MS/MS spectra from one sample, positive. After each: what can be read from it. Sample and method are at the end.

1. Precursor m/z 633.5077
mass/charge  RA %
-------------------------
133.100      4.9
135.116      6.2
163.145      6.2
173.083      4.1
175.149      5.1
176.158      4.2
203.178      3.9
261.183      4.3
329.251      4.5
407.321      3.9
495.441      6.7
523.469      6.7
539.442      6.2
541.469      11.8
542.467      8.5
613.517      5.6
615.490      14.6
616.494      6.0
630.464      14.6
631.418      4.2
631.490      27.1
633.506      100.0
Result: Best ion formula, uncertain: C39H69O6+. RT = 714 s

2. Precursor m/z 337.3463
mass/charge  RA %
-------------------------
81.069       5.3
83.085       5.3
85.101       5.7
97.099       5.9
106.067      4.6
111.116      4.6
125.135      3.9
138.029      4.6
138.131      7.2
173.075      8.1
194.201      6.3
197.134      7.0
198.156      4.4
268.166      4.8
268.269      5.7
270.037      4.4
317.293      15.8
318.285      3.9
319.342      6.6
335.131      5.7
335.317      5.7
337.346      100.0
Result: Best ion formula, uncertain: C23H45O+. This ion alone may not settle the call. RT = 723 s

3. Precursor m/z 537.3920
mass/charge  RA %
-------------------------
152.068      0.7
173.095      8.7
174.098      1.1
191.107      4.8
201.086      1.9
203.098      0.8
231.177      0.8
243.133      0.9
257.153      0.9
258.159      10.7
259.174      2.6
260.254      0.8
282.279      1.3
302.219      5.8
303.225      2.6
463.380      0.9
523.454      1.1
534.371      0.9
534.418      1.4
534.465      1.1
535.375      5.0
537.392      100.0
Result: Best ion formula, uncertain: C33H54NaO4+. This ion alone may not settle the call. Estimated probability 0.85. RT = 716 s.
Fragment ions: 537.392 = C33H54NaO4+ (precursor) | 258.159 = C15H23NaO2+• | 257.153 = C17H21O2+ | 191.107 = C12H15O2+ | 173.095 = C12H13O+

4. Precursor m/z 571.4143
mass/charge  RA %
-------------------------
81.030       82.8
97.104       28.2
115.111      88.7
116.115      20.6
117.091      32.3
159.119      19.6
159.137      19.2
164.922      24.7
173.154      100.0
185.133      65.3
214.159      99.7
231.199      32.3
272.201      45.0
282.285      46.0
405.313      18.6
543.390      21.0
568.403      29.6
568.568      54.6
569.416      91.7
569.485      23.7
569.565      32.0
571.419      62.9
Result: Low-mass fragments fit 173.154 C10H21O2+, 117.091 C6H13O2+. RT = 719 s

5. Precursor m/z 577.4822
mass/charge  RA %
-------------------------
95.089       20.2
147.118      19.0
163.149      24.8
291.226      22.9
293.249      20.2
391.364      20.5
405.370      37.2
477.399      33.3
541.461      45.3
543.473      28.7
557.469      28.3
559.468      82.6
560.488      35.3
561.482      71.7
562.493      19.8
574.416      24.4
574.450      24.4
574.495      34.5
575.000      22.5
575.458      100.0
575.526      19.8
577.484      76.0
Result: Best ion formula, uncertain: C36H65O5+. Some main peaks are unassigned, so the spectrum may be mixed. RT = 723 s

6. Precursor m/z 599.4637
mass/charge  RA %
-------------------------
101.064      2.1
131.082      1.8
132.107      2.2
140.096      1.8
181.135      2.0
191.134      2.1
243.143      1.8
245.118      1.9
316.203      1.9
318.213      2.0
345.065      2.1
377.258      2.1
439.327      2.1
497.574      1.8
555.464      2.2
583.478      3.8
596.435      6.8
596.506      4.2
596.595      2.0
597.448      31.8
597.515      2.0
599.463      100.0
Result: Best ion formula, uncertain: C36H64NaO5+. This ion alone may not settle the call. RT = 716 s

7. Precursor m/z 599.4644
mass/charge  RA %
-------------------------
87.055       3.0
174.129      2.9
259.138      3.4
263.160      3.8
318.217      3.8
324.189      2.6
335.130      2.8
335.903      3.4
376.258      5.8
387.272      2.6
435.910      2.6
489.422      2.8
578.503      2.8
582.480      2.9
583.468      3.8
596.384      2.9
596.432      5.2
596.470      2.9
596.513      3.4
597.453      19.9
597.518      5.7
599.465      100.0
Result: Best ion formula, uncertain: C36H64NaO5+. This ion alone may not settle the call. RT = 717 s

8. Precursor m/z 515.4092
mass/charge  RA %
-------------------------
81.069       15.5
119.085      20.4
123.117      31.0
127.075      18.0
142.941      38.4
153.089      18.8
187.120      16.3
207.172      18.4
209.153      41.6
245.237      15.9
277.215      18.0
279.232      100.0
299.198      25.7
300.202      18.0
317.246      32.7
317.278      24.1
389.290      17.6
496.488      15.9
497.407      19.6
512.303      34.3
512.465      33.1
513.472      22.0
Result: Low-mass fragments fit 123.117 C9H15+, 119.085 C9H11+. RT = 719 s

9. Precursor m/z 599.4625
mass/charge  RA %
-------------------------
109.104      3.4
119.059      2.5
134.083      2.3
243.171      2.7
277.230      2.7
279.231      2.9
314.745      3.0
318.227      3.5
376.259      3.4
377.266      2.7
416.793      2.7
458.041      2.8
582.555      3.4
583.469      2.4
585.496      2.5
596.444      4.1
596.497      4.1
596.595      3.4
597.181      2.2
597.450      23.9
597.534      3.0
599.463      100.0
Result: Best ion formula, uncertain: C36H64NaO5+. This ion alone may not settle the call. RT = 714 s

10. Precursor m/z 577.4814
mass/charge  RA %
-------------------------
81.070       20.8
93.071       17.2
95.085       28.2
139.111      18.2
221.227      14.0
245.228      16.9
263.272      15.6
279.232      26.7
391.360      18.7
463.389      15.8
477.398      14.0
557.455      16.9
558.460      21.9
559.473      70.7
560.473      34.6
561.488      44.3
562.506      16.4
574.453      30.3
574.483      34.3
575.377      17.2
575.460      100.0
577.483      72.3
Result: Best ion formula, uncertain: C36H65O5+. A better scan would help confirm this. RT = 720 s

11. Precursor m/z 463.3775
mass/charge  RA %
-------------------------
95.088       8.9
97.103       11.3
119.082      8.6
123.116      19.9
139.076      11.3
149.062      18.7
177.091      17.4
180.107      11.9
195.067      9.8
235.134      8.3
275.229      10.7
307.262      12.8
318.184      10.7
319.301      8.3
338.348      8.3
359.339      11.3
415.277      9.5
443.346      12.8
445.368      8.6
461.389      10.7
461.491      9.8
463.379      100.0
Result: Best ion formula, uncertain: C29H51O4+. A better scan would help confirm this. RT = 724 s

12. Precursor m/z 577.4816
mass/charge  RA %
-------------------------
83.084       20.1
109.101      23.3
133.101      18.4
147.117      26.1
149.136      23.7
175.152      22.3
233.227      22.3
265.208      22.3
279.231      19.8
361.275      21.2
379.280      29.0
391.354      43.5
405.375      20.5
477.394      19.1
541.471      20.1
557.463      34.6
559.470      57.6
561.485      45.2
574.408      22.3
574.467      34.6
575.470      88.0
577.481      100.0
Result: Best ion formula, uncertain: C36H65O5+. RT = 722 s

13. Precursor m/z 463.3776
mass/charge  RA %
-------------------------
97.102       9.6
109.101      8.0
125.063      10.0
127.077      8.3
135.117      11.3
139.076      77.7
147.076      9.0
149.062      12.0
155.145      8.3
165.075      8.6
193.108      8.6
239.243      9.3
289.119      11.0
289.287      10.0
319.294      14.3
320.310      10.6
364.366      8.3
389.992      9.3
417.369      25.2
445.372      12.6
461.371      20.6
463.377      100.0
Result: Best ion formula, uncertain: C29H51O4+. A better scan would help confirm this. RT = 723 s

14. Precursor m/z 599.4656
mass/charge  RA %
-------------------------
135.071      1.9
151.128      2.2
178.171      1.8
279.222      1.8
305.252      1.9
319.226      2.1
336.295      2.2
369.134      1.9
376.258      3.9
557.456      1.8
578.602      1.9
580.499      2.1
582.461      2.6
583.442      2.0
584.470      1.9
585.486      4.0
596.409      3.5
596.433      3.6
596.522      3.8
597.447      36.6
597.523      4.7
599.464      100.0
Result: Best ion formula, uncertain: C36H64NaO5+. This ion alone may not settle the call. RT = 719 s

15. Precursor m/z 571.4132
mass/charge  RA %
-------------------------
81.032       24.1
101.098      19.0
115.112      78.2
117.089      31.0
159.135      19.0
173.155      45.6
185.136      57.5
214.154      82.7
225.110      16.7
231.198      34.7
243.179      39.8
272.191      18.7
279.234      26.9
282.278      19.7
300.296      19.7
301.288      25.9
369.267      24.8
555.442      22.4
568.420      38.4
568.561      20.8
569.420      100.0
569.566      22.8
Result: Low-mass fragments fit 115.112 C7H15O+. RT = 718 s

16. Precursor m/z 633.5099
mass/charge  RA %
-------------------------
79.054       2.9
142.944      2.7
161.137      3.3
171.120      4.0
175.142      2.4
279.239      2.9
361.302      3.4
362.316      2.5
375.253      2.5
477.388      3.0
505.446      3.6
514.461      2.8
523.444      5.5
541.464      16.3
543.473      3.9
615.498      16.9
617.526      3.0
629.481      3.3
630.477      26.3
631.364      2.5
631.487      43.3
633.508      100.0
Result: Best ion formula, uncertain: C39H69O6+. RT = 725 s

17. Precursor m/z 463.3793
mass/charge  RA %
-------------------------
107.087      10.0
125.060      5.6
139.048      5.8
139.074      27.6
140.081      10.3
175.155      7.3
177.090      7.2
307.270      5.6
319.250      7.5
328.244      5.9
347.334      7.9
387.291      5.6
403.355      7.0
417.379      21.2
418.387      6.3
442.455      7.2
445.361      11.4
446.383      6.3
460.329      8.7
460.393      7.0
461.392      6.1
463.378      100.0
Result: Best ion formula, uncertain: C29H51O4+. A better scan would help confirm this. RT = 721 s

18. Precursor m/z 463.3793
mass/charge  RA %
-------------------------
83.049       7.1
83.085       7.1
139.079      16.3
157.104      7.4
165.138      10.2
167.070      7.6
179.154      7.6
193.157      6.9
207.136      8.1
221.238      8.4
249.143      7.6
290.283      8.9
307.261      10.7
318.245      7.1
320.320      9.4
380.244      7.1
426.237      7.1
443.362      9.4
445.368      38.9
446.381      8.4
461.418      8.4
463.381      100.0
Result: Mass differences fit H2O to 445.368. Low-mass fragments fit 165.138 C10H17N2+, 83.085 C6H11+, 83.049 C5H7O+. RT = 722 s

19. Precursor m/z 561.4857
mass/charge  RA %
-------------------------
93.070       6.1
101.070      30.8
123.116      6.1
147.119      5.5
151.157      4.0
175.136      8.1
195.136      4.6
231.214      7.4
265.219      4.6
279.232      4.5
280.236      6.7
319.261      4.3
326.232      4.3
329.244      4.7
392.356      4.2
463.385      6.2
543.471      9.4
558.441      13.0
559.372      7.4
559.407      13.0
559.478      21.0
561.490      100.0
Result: Best ion formula, uncertain: C36H65O4+. A better scan would help confirm this. RT = 713 s

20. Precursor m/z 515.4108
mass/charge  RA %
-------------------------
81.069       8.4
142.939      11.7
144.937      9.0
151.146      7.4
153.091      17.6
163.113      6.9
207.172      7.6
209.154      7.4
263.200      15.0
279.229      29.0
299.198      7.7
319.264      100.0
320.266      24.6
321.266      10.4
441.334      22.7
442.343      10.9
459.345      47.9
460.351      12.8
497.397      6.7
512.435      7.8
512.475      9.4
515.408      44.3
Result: Best ion formula, uncertain: C33H55O4+. Estimated probability 0.59. RT = 726 s.
Fragment ions: 515.408 = C33H55O4+ (precursor) | 497.397 = C33H53O3+ (H2O lost) | 459.345 = C29H47O4+ (C4H8 lost) | 442.343 = C29H46O3+• | 319.264 = C21H35O2+ | 263.200 = C17H27O2+ | 209.154 = C13H21O2+ | 153.091 = C9H13O2+ | 81.069 = C6H9+

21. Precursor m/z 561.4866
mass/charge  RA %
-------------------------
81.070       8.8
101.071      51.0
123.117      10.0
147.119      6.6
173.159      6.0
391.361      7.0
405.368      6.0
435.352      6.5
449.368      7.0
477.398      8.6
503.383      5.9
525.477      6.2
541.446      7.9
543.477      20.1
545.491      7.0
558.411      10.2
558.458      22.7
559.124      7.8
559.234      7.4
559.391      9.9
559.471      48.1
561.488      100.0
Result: Best ion formula, uncertain: C36H65O4+. A better scan would help confirm this. RT = 714 s

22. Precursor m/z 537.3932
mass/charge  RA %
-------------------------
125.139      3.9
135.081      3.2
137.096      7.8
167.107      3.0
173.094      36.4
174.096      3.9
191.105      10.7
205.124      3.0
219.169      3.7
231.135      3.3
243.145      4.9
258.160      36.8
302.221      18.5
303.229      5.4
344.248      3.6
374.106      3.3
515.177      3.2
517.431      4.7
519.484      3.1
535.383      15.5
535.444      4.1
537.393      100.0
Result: Best ion formula, uncertain: C33H54NaO4+. This ion alone may not settle the call. Estimated probability 0.56. RT = 714 s.
Fragment ions: 537.393 = C33H54NaO4+ (precursor) | 303.229 = C18H32NaO2+ | 258.160 = C17H22O2+• | 231.135 = C13H20NaO2+ | 191.105 = C10H16NaO2+ | 173.094 = C10H14NaO+ | 167.107 = C10H15O2+ | 137.096 = C9H13O+

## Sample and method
Organism or sample type: Mus musculus
Mass spectrometer: maXis
Preparation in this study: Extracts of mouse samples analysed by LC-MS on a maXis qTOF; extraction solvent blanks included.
Run details: model: STAM; genotype: Cd8a knockout
Data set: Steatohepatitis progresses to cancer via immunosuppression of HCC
